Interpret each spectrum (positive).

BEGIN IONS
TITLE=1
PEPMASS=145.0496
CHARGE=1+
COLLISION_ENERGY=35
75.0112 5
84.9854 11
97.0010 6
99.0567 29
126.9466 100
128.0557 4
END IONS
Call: Ion formula probably C6H9O4+. Some main peaks are unassigned, so the spectrum may be mixed. RT 10.4 min.

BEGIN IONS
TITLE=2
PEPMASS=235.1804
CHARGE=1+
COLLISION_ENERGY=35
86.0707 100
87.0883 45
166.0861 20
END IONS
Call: Ion formula probably C14H23N2O+. Some main peaks are unassigned, so the spectrum may be mixed. RT 10.4 min.

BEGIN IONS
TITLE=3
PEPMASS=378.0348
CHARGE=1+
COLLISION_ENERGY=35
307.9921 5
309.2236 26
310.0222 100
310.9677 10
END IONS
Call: Reads as inorganic or metal-containing ion. This scan alone may not settle the call. RT 10.4 min.

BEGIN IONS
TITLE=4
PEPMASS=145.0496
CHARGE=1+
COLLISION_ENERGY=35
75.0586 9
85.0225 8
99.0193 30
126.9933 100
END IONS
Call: Ion formula probably C6H9O4+. Some main peaks are unassigned, so the spectrum may be mixed. RT 10.5 min.

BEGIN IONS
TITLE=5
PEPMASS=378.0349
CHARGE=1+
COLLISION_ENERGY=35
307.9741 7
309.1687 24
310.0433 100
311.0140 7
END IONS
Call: Reads as inorganic or metal-containing ion. This scan alone may not settle the call. RT 10.5 min.

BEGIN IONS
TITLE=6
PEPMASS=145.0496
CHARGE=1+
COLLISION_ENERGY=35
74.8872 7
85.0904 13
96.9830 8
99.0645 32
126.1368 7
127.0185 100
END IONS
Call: The ion is C6H9O4+. This scan alone may not settle the call. Some main peaks are unassigned, so the spectrum may be mixed. RT 10.5 min.

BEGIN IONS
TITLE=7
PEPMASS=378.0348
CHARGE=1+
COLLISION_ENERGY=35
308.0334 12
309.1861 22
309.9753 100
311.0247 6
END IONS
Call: Reads as inorganic or metal-containing ion. RT 10.5 min.

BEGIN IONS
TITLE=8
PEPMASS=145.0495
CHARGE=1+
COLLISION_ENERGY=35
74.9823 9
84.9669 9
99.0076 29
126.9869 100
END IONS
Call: Ion formula probably C6H9O4+. This scan alone may not settle the call. Some main peaks are unassigned, so the spectrum may be mixed. RT 10.5 min.

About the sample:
Listed for the study as a whole: Jatropha curcas, blank sample
Acquired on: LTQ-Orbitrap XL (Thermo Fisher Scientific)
Sample: isolate: KDRI2022_SE15_JC0003; dev stage: stage 3; tissue: fruit; organism: Jatropha curcas
Data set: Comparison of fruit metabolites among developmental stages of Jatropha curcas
